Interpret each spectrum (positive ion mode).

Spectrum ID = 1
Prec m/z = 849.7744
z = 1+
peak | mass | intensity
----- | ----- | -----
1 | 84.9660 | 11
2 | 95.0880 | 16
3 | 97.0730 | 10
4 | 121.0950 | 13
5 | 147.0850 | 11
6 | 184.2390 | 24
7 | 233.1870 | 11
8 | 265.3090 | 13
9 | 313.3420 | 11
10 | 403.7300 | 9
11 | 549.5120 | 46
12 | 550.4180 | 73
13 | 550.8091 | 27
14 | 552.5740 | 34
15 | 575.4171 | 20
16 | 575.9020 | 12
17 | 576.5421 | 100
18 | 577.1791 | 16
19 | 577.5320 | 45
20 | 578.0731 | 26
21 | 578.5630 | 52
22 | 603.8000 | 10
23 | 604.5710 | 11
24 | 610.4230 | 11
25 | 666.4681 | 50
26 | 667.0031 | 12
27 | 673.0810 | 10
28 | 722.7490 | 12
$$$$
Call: Best ion formula, uncertain: C53H102NO6+. The selected precursor is its M+1 isotope peak. Eluted at 56.1 min.

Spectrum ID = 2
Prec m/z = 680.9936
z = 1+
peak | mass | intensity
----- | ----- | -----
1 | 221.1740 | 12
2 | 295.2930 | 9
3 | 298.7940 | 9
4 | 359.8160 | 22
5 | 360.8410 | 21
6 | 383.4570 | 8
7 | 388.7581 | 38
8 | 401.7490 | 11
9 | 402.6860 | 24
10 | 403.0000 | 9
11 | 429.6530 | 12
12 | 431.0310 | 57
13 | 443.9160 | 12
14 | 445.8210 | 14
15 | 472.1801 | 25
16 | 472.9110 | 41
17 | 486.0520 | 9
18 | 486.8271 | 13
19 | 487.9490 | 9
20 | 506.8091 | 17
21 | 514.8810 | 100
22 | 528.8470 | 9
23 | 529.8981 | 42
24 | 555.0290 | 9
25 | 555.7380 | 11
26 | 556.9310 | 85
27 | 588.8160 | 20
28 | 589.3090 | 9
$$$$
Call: Reads as inorganic or metal-containing ion. Confidence 0.65. Eluted at 56.1 min.

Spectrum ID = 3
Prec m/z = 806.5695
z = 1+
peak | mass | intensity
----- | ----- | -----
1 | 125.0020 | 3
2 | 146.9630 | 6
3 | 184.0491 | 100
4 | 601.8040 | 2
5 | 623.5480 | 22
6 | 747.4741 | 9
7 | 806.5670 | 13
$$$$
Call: Best ion formula, uncertain: C46H81NO8P+. This scan alone may not settle the call. Confidence 0.70. Eluted at 56.1 min.

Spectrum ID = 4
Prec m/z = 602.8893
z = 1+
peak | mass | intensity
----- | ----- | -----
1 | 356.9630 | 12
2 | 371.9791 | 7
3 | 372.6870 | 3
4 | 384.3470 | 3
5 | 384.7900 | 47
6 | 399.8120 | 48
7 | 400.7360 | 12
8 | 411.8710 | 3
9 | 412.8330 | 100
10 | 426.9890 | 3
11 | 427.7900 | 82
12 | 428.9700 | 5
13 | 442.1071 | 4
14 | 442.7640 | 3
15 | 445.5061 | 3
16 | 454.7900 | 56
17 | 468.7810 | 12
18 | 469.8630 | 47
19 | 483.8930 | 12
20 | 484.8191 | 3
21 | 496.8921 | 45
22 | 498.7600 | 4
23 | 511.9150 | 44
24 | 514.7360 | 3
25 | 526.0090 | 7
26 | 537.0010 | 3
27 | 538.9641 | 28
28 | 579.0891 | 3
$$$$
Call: Reads as inorganic or metal-containing ion. Confidence 0.65. Eluted at 56.2 min.

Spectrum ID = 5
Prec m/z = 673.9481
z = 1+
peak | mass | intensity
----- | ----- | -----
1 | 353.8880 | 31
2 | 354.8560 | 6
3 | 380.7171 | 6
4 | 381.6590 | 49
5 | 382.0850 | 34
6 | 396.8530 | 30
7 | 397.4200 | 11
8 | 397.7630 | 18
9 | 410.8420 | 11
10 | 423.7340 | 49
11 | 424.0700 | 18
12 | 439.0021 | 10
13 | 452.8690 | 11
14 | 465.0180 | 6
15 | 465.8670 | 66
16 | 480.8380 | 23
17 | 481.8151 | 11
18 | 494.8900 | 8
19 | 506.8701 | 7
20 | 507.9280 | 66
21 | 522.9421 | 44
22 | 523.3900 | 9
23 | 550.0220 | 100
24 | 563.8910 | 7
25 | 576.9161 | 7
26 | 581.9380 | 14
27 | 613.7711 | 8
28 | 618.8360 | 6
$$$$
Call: Reads as inorganic or metal-containing ion. Confidence 0.65. Eluted at 56.2 min.

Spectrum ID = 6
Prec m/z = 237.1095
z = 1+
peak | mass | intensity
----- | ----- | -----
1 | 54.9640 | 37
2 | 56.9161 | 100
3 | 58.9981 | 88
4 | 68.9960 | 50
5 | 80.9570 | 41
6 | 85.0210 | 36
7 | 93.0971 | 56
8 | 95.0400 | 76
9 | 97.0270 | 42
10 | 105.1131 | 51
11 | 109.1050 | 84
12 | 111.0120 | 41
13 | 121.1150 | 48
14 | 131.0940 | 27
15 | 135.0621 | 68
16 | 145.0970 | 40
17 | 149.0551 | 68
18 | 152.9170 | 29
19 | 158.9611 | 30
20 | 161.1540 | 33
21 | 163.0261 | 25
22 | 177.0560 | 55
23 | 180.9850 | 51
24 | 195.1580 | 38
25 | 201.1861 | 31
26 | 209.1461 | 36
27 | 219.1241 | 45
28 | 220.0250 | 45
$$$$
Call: Unknown. Eluted at 56.2 min.

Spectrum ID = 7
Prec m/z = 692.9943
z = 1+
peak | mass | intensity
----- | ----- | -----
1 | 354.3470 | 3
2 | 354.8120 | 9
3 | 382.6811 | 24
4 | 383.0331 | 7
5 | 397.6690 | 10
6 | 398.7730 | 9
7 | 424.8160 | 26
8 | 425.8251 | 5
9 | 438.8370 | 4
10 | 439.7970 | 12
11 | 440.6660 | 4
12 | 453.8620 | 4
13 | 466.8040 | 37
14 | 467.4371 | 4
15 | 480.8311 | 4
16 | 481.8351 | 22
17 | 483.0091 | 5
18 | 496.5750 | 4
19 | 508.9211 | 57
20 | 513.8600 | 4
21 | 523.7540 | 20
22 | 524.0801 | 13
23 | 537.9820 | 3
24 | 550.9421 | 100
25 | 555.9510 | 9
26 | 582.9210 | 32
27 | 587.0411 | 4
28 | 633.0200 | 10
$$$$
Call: Reads as inorganic or metal-containing ion. Confidence 0.65. Eluted at 56.2 min.

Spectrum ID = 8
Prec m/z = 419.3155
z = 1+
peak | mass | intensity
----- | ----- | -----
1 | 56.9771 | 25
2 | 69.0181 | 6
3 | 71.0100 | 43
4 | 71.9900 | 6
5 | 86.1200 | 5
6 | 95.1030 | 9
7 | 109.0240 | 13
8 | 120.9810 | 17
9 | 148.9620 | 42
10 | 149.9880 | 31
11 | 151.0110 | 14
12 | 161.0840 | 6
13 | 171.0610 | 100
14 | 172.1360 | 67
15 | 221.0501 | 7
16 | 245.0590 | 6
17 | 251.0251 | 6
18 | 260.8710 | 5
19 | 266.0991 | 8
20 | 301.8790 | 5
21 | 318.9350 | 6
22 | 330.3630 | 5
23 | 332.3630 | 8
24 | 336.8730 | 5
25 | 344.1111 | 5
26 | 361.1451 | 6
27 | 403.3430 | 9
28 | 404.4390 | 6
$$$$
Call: Best ion formula, uncertain: C26H43O4+. This scan alone may not settle the call. Some main peaks are unassigned, so the spectrum may be mixed. Eluted at 56.2 min.

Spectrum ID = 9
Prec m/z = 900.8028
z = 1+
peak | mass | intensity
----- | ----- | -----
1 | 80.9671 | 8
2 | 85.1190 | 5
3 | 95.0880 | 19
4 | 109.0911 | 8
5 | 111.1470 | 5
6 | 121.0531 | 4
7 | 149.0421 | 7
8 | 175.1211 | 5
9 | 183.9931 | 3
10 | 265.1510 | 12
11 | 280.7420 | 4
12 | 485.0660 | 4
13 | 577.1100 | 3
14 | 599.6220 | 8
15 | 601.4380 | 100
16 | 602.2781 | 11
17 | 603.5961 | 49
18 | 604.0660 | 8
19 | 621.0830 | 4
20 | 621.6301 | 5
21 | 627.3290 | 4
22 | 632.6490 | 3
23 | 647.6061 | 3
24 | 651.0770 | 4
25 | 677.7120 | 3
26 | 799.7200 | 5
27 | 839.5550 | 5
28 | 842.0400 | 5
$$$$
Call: Best ion formula, uncertain: C57H106NO6+. Some main peaks are unassigned, so the spectrum may be mixed. Eluted at 56.2 min.

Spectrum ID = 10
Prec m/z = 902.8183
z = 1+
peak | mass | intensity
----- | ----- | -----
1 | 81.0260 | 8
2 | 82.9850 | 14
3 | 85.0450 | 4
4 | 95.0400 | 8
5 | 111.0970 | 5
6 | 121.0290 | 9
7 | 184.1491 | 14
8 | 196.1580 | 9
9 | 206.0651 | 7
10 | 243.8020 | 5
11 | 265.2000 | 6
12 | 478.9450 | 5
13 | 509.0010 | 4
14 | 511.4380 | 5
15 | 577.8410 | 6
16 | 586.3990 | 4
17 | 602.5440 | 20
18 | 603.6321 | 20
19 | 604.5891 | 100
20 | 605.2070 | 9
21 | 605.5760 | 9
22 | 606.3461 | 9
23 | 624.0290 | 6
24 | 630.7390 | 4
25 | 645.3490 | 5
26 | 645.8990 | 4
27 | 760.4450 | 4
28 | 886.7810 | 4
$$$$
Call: Best ion formula, uncertain: C57H108NO6+. Eluted at 56.2 min.

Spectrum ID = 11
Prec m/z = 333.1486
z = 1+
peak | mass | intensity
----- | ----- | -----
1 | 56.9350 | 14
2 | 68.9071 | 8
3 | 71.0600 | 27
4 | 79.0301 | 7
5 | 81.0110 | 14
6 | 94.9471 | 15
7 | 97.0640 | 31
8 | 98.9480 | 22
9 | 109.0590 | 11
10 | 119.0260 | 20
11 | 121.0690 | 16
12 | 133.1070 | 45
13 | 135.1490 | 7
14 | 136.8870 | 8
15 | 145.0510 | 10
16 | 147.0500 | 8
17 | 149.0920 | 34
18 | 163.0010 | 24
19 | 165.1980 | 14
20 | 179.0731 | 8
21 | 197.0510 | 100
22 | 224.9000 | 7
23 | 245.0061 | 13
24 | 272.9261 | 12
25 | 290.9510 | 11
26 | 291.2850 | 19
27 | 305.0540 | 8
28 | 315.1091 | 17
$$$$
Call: No annotation. Eluted at 56.2 min.

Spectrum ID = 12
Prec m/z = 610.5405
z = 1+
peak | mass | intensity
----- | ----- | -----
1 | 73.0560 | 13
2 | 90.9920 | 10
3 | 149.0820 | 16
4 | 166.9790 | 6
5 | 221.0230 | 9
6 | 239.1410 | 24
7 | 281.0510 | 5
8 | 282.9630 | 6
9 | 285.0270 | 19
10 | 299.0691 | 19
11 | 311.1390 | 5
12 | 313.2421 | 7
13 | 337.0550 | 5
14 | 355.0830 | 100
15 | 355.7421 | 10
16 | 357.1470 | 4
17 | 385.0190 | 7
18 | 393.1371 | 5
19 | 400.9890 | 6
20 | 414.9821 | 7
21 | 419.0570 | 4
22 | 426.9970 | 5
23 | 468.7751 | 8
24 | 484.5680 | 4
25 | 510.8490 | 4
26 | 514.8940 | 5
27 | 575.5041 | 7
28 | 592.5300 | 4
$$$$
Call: Best ion formula, uncertain: C37H72NO5+. Eluted at 56.2 min.

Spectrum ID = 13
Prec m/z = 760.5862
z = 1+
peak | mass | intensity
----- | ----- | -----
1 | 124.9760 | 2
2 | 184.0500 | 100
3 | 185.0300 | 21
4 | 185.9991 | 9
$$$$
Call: The ion is C42H83NO8P+. This scan alone may not settle the call. Eluted at 56.2 min.

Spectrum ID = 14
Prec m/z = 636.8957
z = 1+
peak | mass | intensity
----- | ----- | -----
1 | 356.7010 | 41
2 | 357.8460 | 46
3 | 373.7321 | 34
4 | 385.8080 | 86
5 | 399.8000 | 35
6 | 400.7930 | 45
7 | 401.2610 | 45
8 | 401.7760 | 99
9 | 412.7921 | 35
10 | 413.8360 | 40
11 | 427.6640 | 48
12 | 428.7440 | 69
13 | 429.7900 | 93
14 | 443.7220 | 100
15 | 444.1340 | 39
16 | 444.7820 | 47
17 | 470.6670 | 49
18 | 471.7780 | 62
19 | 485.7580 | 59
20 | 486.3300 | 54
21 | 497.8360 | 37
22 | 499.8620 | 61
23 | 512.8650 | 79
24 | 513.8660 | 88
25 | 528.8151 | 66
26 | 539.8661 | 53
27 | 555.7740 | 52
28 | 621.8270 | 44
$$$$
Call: Reads as inorganic or metal-containing ion. Confidence 0.65. Eluted at 56.3 min.

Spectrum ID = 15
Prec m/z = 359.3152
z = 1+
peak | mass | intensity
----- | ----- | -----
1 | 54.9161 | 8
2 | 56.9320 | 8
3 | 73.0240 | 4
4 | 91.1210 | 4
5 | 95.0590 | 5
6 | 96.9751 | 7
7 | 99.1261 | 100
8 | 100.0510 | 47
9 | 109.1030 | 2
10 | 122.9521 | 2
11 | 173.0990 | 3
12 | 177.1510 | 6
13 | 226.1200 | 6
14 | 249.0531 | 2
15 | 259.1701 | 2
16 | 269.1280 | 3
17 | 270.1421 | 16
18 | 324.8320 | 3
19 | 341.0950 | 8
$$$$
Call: The ion is C21H43O4+. This scan alone may not settle the call. Some main peaks are unassigned, so the spectrum may be mixed. Eluted at 56.3 min.

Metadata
Organism: Homo sapiens
MS platform: Orbitrap Eclipse
Run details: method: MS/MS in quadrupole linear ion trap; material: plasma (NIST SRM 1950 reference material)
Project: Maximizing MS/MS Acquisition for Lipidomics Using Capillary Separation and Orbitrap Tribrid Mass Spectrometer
